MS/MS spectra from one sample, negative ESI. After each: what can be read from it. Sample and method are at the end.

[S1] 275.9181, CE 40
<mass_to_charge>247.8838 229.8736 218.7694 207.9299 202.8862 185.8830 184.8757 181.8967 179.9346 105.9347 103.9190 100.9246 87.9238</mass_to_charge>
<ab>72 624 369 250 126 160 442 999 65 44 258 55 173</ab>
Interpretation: Likely inorganic or metal-containing ion. The spectrum may be mixed. Eluted at 206 s.

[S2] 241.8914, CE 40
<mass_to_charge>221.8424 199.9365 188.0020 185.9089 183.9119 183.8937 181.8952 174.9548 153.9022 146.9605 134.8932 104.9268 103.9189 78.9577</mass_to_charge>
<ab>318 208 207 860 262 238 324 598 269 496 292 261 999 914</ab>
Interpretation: Likely inorganic or metal-containing ion. The spectrum may be mixed. Eluted at 204 s.

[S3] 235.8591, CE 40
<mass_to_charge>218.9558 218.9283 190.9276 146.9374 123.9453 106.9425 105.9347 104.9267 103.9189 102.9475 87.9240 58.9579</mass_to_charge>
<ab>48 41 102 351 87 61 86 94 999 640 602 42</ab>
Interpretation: Likely inorganic or metal-containing ion. The spectrum may be mixed. Eluted at 203 s.

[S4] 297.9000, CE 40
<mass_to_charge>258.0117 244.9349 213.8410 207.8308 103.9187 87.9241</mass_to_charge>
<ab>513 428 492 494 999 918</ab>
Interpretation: Likely inorganic or metal-containing ion. The spectrum may be mixed. Eluted at 205 s.

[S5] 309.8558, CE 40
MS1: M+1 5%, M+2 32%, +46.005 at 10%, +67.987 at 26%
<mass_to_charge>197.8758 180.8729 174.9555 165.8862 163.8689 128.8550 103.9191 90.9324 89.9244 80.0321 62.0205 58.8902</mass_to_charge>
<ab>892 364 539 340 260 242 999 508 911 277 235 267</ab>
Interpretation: Likely inorganic or metal-containing ion. Eluted at 204 s.

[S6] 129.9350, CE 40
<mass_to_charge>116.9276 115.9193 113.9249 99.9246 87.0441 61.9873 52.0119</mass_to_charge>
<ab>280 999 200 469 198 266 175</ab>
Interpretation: Likely inorganic or metal-containing ion. The spectrum may be mixed. Eluted at 202 s.

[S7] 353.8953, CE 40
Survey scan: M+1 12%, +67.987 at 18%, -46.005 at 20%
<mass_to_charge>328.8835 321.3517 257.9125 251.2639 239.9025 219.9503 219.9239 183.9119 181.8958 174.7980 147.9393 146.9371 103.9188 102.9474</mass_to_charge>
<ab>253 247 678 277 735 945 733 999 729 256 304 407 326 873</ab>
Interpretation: Likely inorganic or metal-containing ion. Eluted at 205 s.

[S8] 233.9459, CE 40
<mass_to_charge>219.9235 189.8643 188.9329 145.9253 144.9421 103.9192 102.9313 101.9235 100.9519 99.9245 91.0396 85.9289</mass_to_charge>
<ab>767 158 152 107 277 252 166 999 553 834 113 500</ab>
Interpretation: Likely inorganic or metal-containing ion. The spectrum may be mixed. Eluted at 205 s.

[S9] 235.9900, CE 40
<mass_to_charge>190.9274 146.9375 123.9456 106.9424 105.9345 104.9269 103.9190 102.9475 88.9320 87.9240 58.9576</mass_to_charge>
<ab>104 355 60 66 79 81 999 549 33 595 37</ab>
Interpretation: Likely inorganic or metal-containing ion. The spectrum may be mixed. Eluted at 205 s.

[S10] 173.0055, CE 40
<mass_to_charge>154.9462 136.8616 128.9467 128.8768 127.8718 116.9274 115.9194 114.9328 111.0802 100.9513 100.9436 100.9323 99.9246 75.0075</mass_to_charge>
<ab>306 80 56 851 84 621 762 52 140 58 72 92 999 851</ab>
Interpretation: Likely inorganic or metal-containing ion. The spectrum may be mixed. Eluted at 205 s.

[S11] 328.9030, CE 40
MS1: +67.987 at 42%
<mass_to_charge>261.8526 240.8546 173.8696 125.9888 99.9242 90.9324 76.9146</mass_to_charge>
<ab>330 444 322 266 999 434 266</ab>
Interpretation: Likely inorganic or metal-containing ion. Eluted at 203 s.

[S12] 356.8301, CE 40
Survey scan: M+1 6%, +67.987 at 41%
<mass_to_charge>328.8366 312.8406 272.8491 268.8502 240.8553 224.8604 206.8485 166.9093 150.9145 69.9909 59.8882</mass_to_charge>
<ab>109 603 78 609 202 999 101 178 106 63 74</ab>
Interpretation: Likely inorganic or metal-containing ion. Eluted at 206 s.

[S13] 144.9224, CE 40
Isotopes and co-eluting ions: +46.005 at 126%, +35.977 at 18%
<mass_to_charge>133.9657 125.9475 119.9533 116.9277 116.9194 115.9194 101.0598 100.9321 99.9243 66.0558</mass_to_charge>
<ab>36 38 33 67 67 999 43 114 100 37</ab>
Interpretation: Likely inorganic or metal-containing ion. Eluted at 206 s.

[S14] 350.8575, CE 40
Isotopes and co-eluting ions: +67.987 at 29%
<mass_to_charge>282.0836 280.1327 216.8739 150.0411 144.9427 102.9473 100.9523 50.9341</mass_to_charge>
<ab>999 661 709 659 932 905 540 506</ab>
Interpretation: Likely inorganic or metal-containing ion. A better scan would help confirm this. Eluted at 204 s.

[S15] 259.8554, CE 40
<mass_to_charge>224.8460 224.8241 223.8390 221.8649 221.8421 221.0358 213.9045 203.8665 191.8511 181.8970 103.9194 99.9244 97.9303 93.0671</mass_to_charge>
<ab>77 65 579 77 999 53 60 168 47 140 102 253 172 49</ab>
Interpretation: Likely inorganic or metal-containing ion. The spectrum may be mixed. Eluted at 204 s.

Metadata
Source: Edwardsiella tarda
Acquired on: Agilent 6470A
Time: 5 h
Material: Bacterial cells
Treatment: exogenous L-arginine
Medium: M9 minimal medium
Strain: ATCC 15947
Run details: sample source: Wild-type
Project: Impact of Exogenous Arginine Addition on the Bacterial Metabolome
